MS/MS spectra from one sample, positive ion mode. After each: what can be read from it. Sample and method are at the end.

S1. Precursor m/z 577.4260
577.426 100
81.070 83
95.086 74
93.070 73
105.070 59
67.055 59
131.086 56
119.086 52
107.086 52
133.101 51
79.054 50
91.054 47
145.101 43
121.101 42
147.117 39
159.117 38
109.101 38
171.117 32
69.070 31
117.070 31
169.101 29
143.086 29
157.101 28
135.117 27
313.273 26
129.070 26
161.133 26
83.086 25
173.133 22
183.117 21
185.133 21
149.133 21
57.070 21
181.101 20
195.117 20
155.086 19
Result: Best ion formula, uncertain: C38H57O4+. RT 258 s.
Peak assignments: 57.070 C4H9+ | 67.055 C5H7+ | 69.070 C5H9+ | 79.054 C6H7+ | 81.070 C6H9+ | 83.086 C6H11+ | 91.054 C7H7+ | 93.070 C7H9+ | 95.086 C7H11+ | 105.070 C8H9+ | 107.086 C8H11+ | 109.101 C8H13+ | 117.070 C9H9+ | 119.086 C9H11+ | 129.070 C10H9+ | 135.117 C10H15+ | 143.086 C11H11+ | 147.117 C11H15+ | 149.133 C11H17+ | 155.086 C12H11+ | 157.101 C12H13+ | 159.117 C12H15+ | 161.133 C12H17+ | 169.101 C13H13+ | 171.117 C13H15+ | 173.133 C13H17+ | 181.101 C14H13+ | 183.117 C14H15+ | 185.133 C14H17+ | 195.117 C15H15+ | 313.273 C19H37O3+ | 577.426 C38H57O4+ (precursor)

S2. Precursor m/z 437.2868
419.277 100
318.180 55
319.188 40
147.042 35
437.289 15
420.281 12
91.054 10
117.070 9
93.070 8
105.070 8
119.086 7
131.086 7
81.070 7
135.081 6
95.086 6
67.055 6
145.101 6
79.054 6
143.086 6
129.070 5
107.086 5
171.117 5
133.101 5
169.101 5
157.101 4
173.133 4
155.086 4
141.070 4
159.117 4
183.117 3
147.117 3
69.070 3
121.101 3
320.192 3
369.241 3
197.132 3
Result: Best ion formula, uncertain: C23H42NaO6+. (p = 0.51). RT 257 s.
Peak assignments: 67.055 C5H7+ | 79.054 C6H7+ | 81.070 C6H9+ | 91.054 C7H7+ | 93.070 C7H9+ | 95.086 C7H11+ | 105.070 C8H9+ | 107.086 C8H11+ | 117.070 C9H9+ | 119.086 C9H11+ | 129.070 C10H9+ | 135.081 C9H11O+ | 143.086 C11H11+ | 147.042 C7H8NaO2+ | 157.101 C12H13+ | 169.101 C13H13+ | 171.117 C13H15+ | 319.188 C17H28NaO4+ | 419.277 C23H40NaO5+ | 437.289 C23H42NaO6+ (precursor)

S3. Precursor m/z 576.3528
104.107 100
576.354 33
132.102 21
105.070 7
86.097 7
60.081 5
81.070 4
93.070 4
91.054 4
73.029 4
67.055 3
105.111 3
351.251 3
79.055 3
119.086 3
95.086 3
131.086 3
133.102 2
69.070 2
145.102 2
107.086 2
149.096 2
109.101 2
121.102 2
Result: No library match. Formula candidates: C32H50NO8+ (score 0.61, explains 93%). Under C32H50NO8+: fragments: 105.070 C8H9+, 81.070 C6H9+. RT 241 s.

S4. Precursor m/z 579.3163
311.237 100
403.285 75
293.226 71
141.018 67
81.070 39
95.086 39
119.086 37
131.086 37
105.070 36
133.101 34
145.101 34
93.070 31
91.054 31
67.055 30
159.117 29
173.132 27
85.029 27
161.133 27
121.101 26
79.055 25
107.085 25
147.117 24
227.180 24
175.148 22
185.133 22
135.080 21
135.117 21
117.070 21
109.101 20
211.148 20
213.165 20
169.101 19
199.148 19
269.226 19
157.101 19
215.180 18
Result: Best ion formula, uncertain: C31H47O10+. (p = 0.70). RT 266 s.
Peak assignments: 67.055 C5H7+ | 79.055 C6H7+ | 81.070 C6H9+ | 85.029 C4H5O2+ | 91.054 C7H7+ | 93.070 C7H9+ | 95.086 C7H11+ | 105.070 C8H9+ | 107.085 C8H11+ | 109.101 C8H13+ | 117.070 C9H9+ | 119.086 C9H11+ | 135.080 C9H11O+ | 135.117 C10H15+ | 141.018 C6H5O4+ | 147.117 C11H15+ | 157.101 C12H13+ | 159.117 C12H15+ | 161.133 C12H17+ | 169.101 C13H13+ | 173.132 C13H17+ | 175.148 C13H19+ | 185.133 C14H17+ | 199.148 C15H19+ | 211.148 C16H19+ | 213.165 C16H21+ | 215.180 C16H23+ | 227.180 C17H23+ | 269.226 C20H29+ | 293.226 C22H29+ | 311.237 C22H31O+ | 403.285 C25H39O4+

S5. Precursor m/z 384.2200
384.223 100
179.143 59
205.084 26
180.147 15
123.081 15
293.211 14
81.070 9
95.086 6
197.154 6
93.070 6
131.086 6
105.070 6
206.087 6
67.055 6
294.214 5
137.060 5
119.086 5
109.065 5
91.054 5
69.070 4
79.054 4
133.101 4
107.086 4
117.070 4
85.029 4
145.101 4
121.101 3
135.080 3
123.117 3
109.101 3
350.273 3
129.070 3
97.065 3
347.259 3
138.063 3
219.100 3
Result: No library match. Formula: undetermined. Low-mass fragments fit 119.086 C9H11+, 117.070 C9H9+, 107.086 C8H11+, 105.070 C8H9+, 95.086 C7H11+, 93.070 C7H9+, 91.054 C7H7+, 85.029 C4H5O2+, 81.070 C6H9+, 79.054 C6H7+, 69.070 C5H9+, 67.055 C5H7+. RT 251 s.

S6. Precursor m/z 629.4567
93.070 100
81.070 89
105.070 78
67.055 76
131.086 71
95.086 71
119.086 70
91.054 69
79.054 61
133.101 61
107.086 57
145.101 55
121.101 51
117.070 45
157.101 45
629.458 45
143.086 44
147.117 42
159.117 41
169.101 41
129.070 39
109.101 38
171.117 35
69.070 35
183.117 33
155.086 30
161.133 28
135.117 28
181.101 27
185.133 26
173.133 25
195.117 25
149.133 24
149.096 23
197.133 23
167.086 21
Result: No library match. Formula candidates: C42H61O4+ (score 0.48, explains 100%). Low-mass fragments fit 173.133 C13H17+, 171.117 C13H15+, 169.101 C13H13+, 161.133 C12H17+, 159.117 C12H15+, 157.101 C12H13+, 155.086 C12H11+, 149.133 C11H17+, 147.117 C11H15+, 143.086 C11H11+, 135.117 C10H15+, 129.070 C10H9+, 119.086 C9H11+, 117.070 C9H9+, 109.101 C8H13+, 107.086 C8H11+, 105.070 C8H9+, 95.086 C7H11+, 93.070 C7H9+, 91.054 C7H7+, 81.070 C6H9+, 79.054 C6H7+, 69.070 C5H9+, 67.055 C5H7+. Possible markers: 91.054 (benzyl or tropylium). RT 270 s.

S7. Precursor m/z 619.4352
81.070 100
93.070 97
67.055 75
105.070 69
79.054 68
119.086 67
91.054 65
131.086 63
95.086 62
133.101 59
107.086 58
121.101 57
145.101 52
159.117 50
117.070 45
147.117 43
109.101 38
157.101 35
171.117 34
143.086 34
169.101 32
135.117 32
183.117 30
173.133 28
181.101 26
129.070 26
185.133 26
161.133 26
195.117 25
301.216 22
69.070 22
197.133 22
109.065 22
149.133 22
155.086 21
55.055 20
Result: Best ion formula, uncertain: C40H59O5+. (p = 0.57). RT 257 s.
Peak assignments: 55.055 C4H7+ | 67.055 C5H7+ | 69.070 C5H9+ | 79.054 C6H7+ | 81.070 C6H9+ | 91.054 C7H7+ | 93.070 C7H9+ | 95.086 C7H11+ | 105.070 C8H9+ | 107.086 C8H11+ | 109.065 C7H9O+ | 109.101 C8H13+ | 117.070 C9H9+ | 119.086 C9H11+ | 129.070 C10H9+ | 135.117 C10H15+ | 143.086 C11H11+ | 147.117 C11H15+ | 149.133 C11H17+ | 155.086 C12H11+ | 157.101 C12H13+ | 159.117 C12H15+ | 161.133 C12H17+ | 169.101 C13H13+ | 171.117 C13H15+ | 173.133 C13H17+ | 181.101 C14H13+ | 183.117 C14H15+ | 185.133 C14H17+ | 195.117 C15H15+ | 197.133 C15H17+ | 301.216 C20H29O2+

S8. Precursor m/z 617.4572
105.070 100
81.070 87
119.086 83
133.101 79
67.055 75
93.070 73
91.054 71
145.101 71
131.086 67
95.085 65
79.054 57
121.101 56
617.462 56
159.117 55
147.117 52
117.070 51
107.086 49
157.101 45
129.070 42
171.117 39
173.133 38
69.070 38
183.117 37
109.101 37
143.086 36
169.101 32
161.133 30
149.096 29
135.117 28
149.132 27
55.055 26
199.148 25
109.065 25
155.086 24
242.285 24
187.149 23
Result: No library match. Formula candidates: C41H61O4+ (score 0.46, explains 100%). Low-mass fragments fit 173.133 C13H17+, 171.117 C13H15+, 169.101 C13H13+, 161.133 C12H17+, 159.117 C12H15+, 157.101 C12H13+, 155.086 C12H11+, 149.132 C11H17+, 149.096 C10H13O+, 147.117 C11H15+, 143.086 C11H11+, 135.117 C10H15+, 129.070 C10H9+, 119.086 C9H11+, 117.070 C9H9+, 109.101 C8H13+, 107.086 C8H11+, 105.070 C8H9+, 95.085 C7H11+, 93.070 C7H9+, 91.054 C7H7+, 81.070 C6H9+, 79.054 C6H7+, 69.070 C5H9+, 67.055 C5H7+, 55.055 C4H7+. Possible markers: 91.054 (benzyl or tropylium). RT 277 s.

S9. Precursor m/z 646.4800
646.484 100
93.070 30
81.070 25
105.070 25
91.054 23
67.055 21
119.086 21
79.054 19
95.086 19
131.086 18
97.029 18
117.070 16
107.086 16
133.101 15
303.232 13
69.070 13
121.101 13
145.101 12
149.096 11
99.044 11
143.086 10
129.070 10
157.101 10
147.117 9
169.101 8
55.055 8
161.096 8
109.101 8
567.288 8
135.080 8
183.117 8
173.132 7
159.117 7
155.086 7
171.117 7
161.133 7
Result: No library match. Formula candidates: C35H69NO7P+ (score 0.60, explains 100%). Top candidate: [M+H]+ of C35H68NO7P. Under C35H69NO7P+: assigned ions: 303.232 C20H31O2+, 183.117 C14H15+, 173.132 C13H17+, 171.117 C13H15+, 169.101 C13H13+, 161.133 C12H17+, 161.096 C11H13O+, 159.117 C12H15+, 157.101 C12H13+, 155.086 C12H11+, 149.096 C10H13O+, 147.117 C11H15+, 143.086 C11H11+, 135.080 C9H11O+, 129.070 C10H9+, 119.086 C9H11+, 117.070 C9H9+, 109.101 C8H13+, 107.086 C8H11+, 105.070 C8H9+, 99.044 C5H7O2+, 97.029 C5H5O2+, 95.086 C7H11+, 93.070 C7H9+, 91.054 C7H7+, 81.070 C6H9+, 79.054 C6H7+, 69.070 C5H9+, 67.055 C5H7+, 55.055 C4H7+. RT 272 s.

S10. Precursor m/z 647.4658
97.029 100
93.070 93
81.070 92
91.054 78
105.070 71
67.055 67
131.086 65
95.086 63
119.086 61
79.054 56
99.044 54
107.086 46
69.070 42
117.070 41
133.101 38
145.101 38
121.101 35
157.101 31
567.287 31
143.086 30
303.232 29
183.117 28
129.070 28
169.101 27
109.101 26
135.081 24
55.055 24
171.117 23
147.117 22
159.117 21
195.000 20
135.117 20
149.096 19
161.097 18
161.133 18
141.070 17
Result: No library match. Formula candidates: C35H68O8P+ (score 0.45, explains 96%); C42H63O5+ (score 0.24, explains 96%). Low-mass fragments fit 171.117 C13H15+, 169.101 C13H13+, 161.133 C12H17+, 159.117 C12H15+, 157.101 C12H13+, 147.117 C11H15+, 143.086 C11H11+, 141.070 C11H9+, 135.117 C10H15+, 129.070 C10H9+, 119.086 C9H11+, 117.070 C9H9+, 109.101 C8H13+, 107.086 C8H11+, 105.070 C8H9+, 95.086 C7H11+, 93.070 C7H9+, 91.054 C7H7+, 81.070 C6H9+, 79.054 C6H7+, 69.070 C5H9+, 67.055 C5H7+, 55.055 C4H7+. Possible markers: 91.054 (benzyl or tropylium). RT 271 s.

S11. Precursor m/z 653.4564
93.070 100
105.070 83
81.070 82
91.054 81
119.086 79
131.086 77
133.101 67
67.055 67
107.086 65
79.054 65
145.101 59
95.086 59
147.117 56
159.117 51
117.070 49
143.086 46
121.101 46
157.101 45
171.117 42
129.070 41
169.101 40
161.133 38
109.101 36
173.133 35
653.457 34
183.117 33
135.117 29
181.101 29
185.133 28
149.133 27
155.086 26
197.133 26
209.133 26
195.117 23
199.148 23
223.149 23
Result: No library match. Formula candidates: C44H61O4+ (score 0.43, explains 100%). Low-mass fragments fit 173.133 C13H17+, 171.117 C13H15+, 169.101 C13H13+, 161.133 C12H17+, 159.117 C12H15+, 157.101 C12H13+, 155.086 C12H11+, 149.133 C11H17+, 147.117 C11H15+, 143.086 C11H11+, 135.117 C10H15+, 129.070 C10H9+, 119.086 C9H11+, 117.070 C9H9+, 109.101 C8H13+, 107.086 C8H11+, 105.070 C8H9+, 95.086 C7H11+, 93.070 C7H9+, 91.054 C7H7+, 81.070 C6H9+, 79.054 C6H7+, 67.055 C5H7+. Possible markers: 91.054 (benzyl or tropylium). RT 270 s.

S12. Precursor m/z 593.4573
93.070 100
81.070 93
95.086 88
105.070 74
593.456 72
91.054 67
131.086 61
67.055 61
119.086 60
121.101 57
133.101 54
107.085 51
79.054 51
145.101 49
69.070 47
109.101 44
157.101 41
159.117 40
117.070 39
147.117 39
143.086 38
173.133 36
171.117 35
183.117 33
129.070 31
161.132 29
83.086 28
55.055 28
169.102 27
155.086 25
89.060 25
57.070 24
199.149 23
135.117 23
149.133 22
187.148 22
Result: Likely formula C39H62O5 ([M+H-H2O]+, ion C39H61O4+). (p = 0.78). RT 278 s.
Peak assignments: 55.055 C4H7+ | 57.070 C4H9+ | 67.055 C5H7+ | 69.070 C5H9+ | 79.054 C6H7+ | 81.070 C6H9+ | 83.086 C6H11+ | 91.054 C7H7+ | 93.070 C7H9+ | 95.086 C7H11+ | 105.070 C8H9+ | 107.085 C8H11+ | 109.101 C8H13+ | 117.070 C9H9+ | 119.086 C9H11+ | 129.070 C10H9+ | 135.117 C10H15+ | 143.086 C11H11+ | 147.117 C11H15+ | 149.133 C11H17+ | 155.086 C12H11+ | 157.101 C12H13+ | 159.117 C12H15+ | 161.132 C12H17+ | 169.102 C13H13+ | 171.117 C13H15+ | 173.133 C13H17+ | 183.117 C14H15+ | 187.148 C14H19+ | 199.149 C15H19+ | 593.456 C39H61O4+ (precursor)

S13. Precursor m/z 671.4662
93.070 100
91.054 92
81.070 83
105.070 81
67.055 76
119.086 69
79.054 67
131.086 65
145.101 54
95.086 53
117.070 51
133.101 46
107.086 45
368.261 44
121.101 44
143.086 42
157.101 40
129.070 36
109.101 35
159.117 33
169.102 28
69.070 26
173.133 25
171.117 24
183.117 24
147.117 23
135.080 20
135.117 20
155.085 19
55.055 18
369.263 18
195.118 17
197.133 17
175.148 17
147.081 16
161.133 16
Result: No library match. Formula candidates: C44H63O5+ (score 0.41, explains 96%). Low-mass fragments fit 173.133 C13H17+, 171.117 C13H15+, 169.102 C13H13+, 161.133 C12H17+, 159.117 C12H15+, 157.101 C12H13+, 155.085 C12H11+, 147.117 C11H15+, 143.086 C11H11+, 135.117 C10H15+, 129.070 C10H9+, 119.086 C9H11+, 117.070 C9H9+, 109.101 C8H13+, 107.086 C8H11+, 105.070 C8H9+, 95.086 C7H11+, 93.070 C7H9+, 91.054 C7H7+, 81.070 C6H9+, 79.054 C6H7+, 69.070 C5H9+, 67.055 C5H7+, 55.055 C4H7+. Possible markers: 91.054 (benzyl or tropylium). RT 271 s.

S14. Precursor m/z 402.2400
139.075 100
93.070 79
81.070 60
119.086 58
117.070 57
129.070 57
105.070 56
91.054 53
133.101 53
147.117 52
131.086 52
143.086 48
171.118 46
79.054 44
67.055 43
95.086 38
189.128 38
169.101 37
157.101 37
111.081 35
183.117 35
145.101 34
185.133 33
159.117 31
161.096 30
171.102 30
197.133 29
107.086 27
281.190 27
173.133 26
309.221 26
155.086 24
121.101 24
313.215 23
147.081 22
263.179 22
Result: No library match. Formula candidates: C20H37NO5P+ (score 0.13, explains 100%). Low-mass fragments fit 173.133 C13H17+, 171.118 C13H15+, 171.102 C9H15O3+, 169.101 C13H13+, 159.117 C12H15+, 157.101 C12H13+, 155.086 C12H11+, 147.117 C11H15+, 143.086 C11H11+, 129.070 C10H9+, 119.086 C9H11+, 117.070 C9H9+, 107.086 C8H11+, 105.070 C8H9+, 95.086 C7H11+, 93.070 C7H9+, 91.054 C7H7+, 81.070 C6H9+, 79.054 C6H7+, 67.055 C5H7+. Possible markers: 91.054 (benzyl or tropylium). RT 257 s.

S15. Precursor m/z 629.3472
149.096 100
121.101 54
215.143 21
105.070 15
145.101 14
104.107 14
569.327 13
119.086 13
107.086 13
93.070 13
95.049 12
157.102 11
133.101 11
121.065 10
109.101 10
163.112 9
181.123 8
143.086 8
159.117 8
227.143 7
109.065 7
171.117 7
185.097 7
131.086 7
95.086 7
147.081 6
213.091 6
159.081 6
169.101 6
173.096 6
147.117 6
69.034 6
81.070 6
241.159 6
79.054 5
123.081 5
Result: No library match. Formula: undetermined. Neutral losses: C2H4O2 to 569.327. Low-mass fragments fit 171.117 C13H15+, 169.101 C13H13+, 159.117 C12H15+, 157.102 C12H13+, 147.117 C11H15+, 143.086 C11H11+, 119.086 C9H11+, 109.101 C8H13+, 107.086 C8H11+, 105.070 C8H9+, 104.107 C5H14NO+, 95.086 C7H11+, 93.070 C7H9+, 81.070 C6H9+, 79.054 C6H7+, 69.034 C4H5O+. RT 250 s.

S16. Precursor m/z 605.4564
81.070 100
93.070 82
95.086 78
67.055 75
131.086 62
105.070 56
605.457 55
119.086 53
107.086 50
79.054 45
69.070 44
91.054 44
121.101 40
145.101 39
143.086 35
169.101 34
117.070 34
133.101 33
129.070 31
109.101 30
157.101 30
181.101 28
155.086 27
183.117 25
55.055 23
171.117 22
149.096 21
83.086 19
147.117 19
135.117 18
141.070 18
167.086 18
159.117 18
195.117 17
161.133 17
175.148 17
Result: Best ion formula, uncertain: C40H61O4+. RT 270 s.
Peak assignments: 55.055 C4H7+ | 67.055 C5H7+ | 69.070 C5H9+ | 79.054 C6H7+ | 81.070 C6H9+ | 83.086 C6H11+ | 91.054 C7H7+ | 93.070 C7H9+ | 95.086 C7H11+ | 105.070 C8H9+ | 107.086 C8H11+ | 109.101 C8H13+ | 117.070 C9H9+ | 119.086 C9H11+ | 129.070 C10H9+ | 135.117 C10H15+ | 141.070 C11H9+ | 143.086 C11H11+ | 147.117 C11H15+ | 149.096 C10H13O+ | 155.086 C12H11+ | 157.101 C12H13+ | 159.117 C12H15+ | 161.133 C12H17+ | 167.086 C13H11+ | 169.101 C13H13+ | 171.117 C13H15+ | 175.148 C13H19+ | 181.101 C14H13+ | 183.117 C14H15+ | 195.117 C15H15+ | 605.457 C40H61O4+ (precursor)

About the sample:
Source given for the study: environmental samples
Mass spectrometer: Q Exactive
Preparation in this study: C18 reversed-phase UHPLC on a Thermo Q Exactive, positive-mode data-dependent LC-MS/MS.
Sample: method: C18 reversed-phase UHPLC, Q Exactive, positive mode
Title: EMP 500 Metabolomics
Repository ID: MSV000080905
